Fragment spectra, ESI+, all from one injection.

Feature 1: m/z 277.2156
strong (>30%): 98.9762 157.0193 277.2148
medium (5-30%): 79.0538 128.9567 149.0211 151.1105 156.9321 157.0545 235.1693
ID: Ion formula C18H29O2+; adduct and structure open. This scan alone may not settle the call. It comes off at 9.5 min.

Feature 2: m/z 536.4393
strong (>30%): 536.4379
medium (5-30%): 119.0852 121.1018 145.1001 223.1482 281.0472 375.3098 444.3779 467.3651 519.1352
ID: Small ions: 121.1018 C9H13+, 119.0852 C9H11+. Formula: undetermined. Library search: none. It comes off at 9.5 min.

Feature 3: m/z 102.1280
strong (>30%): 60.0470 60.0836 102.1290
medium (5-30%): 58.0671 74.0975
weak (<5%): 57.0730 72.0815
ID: Ion formula probably C6H16N+. It comes off at 9.6 min.

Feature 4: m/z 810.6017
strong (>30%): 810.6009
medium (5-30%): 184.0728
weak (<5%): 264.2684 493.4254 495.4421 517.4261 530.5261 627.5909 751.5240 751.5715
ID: Probably PC 38:4, C46H84NO8P, as [M+H]+. It comes off at 9.7 min.
Peaks: 810.6009: C46H85NO8P+ (precursor); 751.5240: C43H76O8P+ loss of C3H9N; 627.5909: C39H79O5+; 530.5261: C36H68NO+; 517.4261: C33H57O4+; 495.4421: C31H59O4+; 493.4254: C31H57O4+; 264.2684: C18H34N+; 184.0728: C5H15NO4P+

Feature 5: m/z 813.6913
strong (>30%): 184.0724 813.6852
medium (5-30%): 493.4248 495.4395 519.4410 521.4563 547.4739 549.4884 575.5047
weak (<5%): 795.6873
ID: Ion formula probably C47H94N2O6P+. This scan alone may not settle the call. It comes off at 9.8 min.

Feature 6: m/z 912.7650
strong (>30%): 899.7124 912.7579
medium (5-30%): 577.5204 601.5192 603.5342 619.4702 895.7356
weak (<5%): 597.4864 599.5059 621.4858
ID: Ion formula probably C57H102NO7+. It comes off at 9.9 min.

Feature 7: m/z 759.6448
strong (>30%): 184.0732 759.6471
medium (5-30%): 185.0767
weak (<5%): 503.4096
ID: A weak lead: SM 38:1;O2, C43H87N2O6P, [M+H]+. This scan alone may not settle the call. It comes off at 9.9 min.
Peaks: 184.0732: C5H15NO4P+

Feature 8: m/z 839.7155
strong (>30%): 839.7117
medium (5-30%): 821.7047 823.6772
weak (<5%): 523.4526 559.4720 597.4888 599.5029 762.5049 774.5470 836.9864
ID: Ion C54H95O6+, likely [M+H]+ of C54H94O6; structure open. It comes off at 9.9 min.
Peaks: 839.7117: C54H95O6+ (precursor); 823.6772: C53H91O6+ loss of CH4; 821.7047: C54H93O5+ loss of H2O; 599.5029: C39H67O4+; 597.4888: C39H65O4+; 559.4720: C36H63O4+; 523.4526: C36H59O2+

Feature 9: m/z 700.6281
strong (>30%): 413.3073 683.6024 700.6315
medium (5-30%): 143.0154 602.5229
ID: Tentatively octadecyl 3-(3-octadecoxy-3-oxopropyl)sulfanylpropanoate, CCCCCCCCCCCCCCCCCCOC(=O)CCSCCC(=O)OCCCCCCCCCCCCCCCCCC or a related isomer (C42H82O4S, [M+NH4]+). It comes off at 10.0 min.
Peaks: 700.6315: C42H86NO4S+ (precursor); 683.6024: C42H83O4S+ loss of NH3; 143.0154: C6H7O2S+
Structure candidates for C42H82O4S [M+NH4]+, most likely first: octadecyl 3-(3-octadecoxy-3-oxopropyl)sulfanylpropanoate, CCCCCCCCCCCCCCCCCCOC(=O)CCSCCC(=O)OCCCCCCCCCCCCCCCCCC 52%; CC(C)CCCCCCCCCCCCCCCOC(=O)CCSCCC(=O)OCCCCCCCCCCCCCCCC(C)C 11%; none of these 37%

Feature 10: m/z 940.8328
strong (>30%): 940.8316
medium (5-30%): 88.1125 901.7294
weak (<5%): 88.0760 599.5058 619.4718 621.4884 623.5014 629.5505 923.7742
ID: Ion formula C60H110NO6+; adduct and structure open. This scan alone may not settle the call. It comes off at 10.1 min.

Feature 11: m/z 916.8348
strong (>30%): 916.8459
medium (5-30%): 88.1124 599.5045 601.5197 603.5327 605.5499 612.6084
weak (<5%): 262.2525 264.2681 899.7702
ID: Ion formula C58H110NO6+; adduct and structure open. This scan alone may not settle the call. It comes off at 10.2 min.
Peaks: 612.6084: C42H78NO+; 605.5499: C39H73O4+; 603.5327: C39H71O4+; 601.5197: C39H69O4+; 264.2681: C18H34N+; 262.2525: C18H32N+

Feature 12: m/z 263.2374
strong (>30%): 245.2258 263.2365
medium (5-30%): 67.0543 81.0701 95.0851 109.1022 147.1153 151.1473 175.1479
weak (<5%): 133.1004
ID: Ion formula C18H31O+; adduct and structure open. It comes off at 10.2 min.
Peaks: 263.2365: C18H31O+ (precursor); 245.2258: C18H29+ loss of H2O; 175.1479: C13H19+ loss of C5H12O; 151.1473: C11H19+; 133.1004: C10H13+; 109.1022: C8H13+; 95.0851: C7H11+; 81.0701: C6H9+; 67.0543: C5H7+

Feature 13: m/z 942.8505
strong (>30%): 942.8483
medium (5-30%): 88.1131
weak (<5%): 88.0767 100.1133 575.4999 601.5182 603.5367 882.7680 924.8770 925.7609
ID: Ion formula C60H112NO6+; adduct and structure open. This scan alone may not settle the call. It comes off at 10.3 min.
Peaks: 942.8483: C60H112NO6+ (precursor); 882.7680: C57H102O6+•; 603.5367: C39H71O4+; 601.5182: C39H69O4+; 575.4999: C37H67O4+

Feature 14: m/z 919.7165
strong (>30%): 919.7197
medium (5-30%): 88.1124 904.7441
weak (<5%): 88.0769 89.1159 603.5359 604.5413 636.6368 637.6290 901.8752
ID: Ion formula probably C57H100KO6+. Another ion of the same compound would help confirm this. It comes off at 10.3 min.

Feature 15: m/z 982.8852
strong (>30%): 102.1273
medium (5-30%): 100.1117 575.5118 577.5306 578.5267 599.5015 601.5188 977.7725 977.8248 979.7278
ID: Ion formula probably C63H116NO6+. It comes off at 10.3 min.
Peaks: 601.5188: C39H69O4+; 599.5015: C39H67O4+; 578.5267: C40H68NO+; 577.5306: C41H69O+

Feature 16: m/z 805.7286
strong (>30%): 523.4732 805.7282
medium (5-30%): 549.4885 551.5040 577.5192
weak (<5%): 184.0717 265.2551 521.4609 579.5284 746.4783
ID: Ion formula probably C51H97O6+. It comes off at 10.3 min.
Peaks: 805.7282: C51H97O6+ (precursor); 577.5192: C37H69O4+; 551.5040: C35H67O4+; 549.4885: C35H65O4+; 523.4732: C33H63O4+

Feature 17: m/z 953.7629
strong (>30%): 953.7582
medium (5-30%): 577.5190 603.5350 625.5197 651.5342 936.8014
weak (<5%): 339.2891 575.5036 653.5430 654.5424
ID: Ion formula probably C63H101O6+. It comes off at 10.4 min.
Peaks: 953.7582: C63H101O6+ (precursor); 651.5342: C43H71O4+; 625.5197: C41H69O4+; 603.5350: C39H71O4+; 577.5190: C37H69O4+; 575.5036: C37H67O4+; 339.2891: C21H39O3+

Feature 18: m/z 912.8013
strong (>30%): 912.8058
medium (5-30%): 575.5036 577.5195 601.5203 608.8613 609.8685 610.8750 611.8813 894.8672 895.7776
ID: Ion formula probably C58H106NO6+. It comes off at 10.4 min.
Peaks: 912.8058: C58H106NO6+ (precursor); 895.7776: C58H103O6+ loss of NH3; 601.5203: C39H69O4+; 577.5195: C37H69O4+; 575.5036: C37H67O4+

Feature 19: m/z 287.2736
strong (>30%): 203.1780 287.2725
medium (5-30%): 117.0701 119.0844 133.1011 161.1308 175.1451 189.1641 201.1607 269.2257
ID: Ion formula C21H35+; adduct and structure open. This scan alone may not settle the call. It comes off at 10.6 min.

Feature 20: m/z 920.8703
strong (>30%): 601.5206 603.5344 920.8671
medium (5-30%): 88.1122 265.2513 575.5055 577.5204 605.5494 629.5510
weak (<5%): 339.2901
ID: Ion formula probably C58H114NO6+. It comes off at 10.6 min.

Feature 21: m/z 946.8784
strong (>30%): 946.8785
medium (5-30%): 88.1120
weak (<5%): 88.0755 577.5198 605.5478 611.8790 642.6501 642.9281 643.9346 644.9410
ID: Ion formula probably C60H116NO6+. This scan alone may not settle the call. It comes off at 10.7 min.
Peaks: 946.8785: C60H116NO6+ (precursor); 642.6501: C44H84NO+; 605.5478: C39H73O4+; 577.5198: C37H69O4+

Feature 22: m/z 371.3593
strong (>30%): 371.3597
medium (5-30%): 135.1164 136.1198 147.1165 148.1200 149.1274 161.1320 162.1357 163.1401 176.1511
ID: Small ions: 161.1320 C12H17+, 149.1274 C6H17N2O2+, 147.1165 C11H15+, 135.1164 C10H15+. Formula: undetermined. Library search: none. It comes off at 10.7 min.

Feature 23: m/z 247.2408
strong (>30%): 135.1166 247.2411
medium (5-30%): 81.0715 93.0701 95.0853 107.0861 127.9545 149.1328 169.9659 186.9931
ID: Ion formula C18H31+; adduct and structure open. It comes off at 10.7 min.

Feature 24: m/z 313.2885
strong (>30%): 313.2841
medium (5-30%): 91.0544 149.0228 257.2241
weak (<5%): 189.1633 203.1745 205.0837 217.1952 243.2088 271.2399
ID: Mass differences fit C3H6 to 271.2399, C4H8 to 257.2241. Small ions: 91.0544 C7H7+. Commonly read as 91.0544 (benzyl or tropylium), though other structures fit. Formula: undetermined. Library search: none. It comes off at 10.7 min.

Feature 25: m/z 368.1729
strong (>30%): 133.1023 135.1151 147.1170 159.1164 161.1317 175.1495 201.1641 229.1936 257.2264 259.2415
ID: Small ions: 161.1317 C12H17+, 159.1164 C12H15+, 147.1170 C11H15+. Formula: undetermined. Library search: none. It comes off at 10.7 min.

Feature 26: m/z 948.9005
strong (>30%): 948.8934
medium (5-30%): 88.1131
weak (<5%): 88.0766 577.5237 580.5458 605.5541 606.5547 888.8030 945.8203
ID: Ion formula probably C60H118NO6+. This scan alone may not settle the call. It comes off at 10.8 min.

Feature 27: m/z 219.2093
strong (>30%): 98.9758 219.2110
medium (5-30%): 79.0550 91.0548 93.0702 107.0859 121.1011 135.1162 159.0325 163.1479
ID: Ion formula probably C16H27+. It comes off at 10.9 min.
Peaks: 219.2110: C16H27+ (precursor); 163.1479: C12H19+ loss of C4H8; 135.1162: C10H15+ loss of C6H12; 121.1011: C9H13+ loss of C7H14; 107.0859: C8H11+; 93.0702: C7H9+; 91.0548: C7H7+; 79.0550: C6H7+

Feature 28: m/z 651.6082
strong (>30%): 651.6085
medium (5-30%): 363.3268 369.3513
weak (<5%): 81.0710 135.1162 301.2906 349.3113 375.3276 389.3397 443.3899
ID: A weak lead: CE 18:1, C45H78O2, [M+H]+. It comes off at 10.9 min.
Peaks: 651.6085: C45H79O2+ (precursor); 443.3899: C30H51O2+; 389.3397: C26H45O2+; 375.3276: C25H43O2+; 369.3513: C27H45+; 363.3268: C24H43O2+; 349.3113: C23H41O2+; 301.2906: C22H37+; 135.1162: C10H15+

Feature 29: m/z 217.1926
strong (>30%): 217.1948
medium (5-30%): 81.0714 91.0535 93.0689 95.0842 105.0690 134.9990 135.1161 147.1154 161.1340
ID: Small ions: 135.1161 C10H15+, 91.0535 C7H7+. Commonly read as 91.0535 (benzyl or tropylium), though other structures fit. Formula: undetermined. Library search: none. It comes off at 11.0 min.

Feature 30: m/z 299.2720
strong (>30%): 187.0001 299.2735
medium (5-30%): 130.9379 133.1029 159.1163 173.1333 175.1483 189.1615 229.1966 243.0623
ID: Small ions: 173.1333 C13H17+, 159.1163 C12H15+. Formula: undetermined. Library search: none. It comes off at 11.0 min.

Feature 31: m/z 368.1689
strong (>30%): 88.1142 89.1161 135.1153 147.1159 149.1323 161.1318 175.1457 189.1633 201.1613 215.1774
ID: Small ions: 161.1318 C12H17+, 149.1323 C11H17+. Formula: undetermined. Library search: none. It comes off at 11.0 min.

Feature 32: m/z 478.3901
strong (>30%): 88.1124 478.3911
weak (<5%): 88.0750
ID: Ion formula probably C29H52NO4+. It comes off at 11.1 min.
Peaks: 478.3911: C29H52NO4+ (precursor); 88.1124: C5H14N+; 88.0750: C4H10NO+

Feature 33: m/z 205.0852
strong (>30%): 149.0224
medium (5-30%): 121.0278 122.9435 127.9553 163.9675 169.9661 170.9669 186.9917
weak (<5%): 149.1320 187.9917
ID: [M+H-H2O]+ of C12H14O4; probably Monobutyl phthalate, CCCCOC(=O)c1ccccc1C(=O)O or a near isomer. It comes off at 11.1 min.
Peaks: 149.0224: C8H5O3+ loss of C4H8; 121.0278: C7H5O2+ loss of C5H8O
Structure candidates for C12H14O4 [M+H-H2O]+, most likely first: Monobutyl phthalate, CCCCOC(=O)c1ccccc1C(=O)O 39%; none of these 61%

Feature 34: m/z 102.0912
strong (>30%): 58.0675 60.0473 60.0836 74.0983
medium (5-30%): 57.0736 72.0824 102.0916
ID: Ion formula probably C5H12NO+. Some main peaks are unassigned, so the spectrum may be mixed. It comes off at 11.3 min.

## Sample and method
Preparation in this study: Serum lipid extraction.
Run type: pooled QC
Method: LC-QTOF positive mode
Study: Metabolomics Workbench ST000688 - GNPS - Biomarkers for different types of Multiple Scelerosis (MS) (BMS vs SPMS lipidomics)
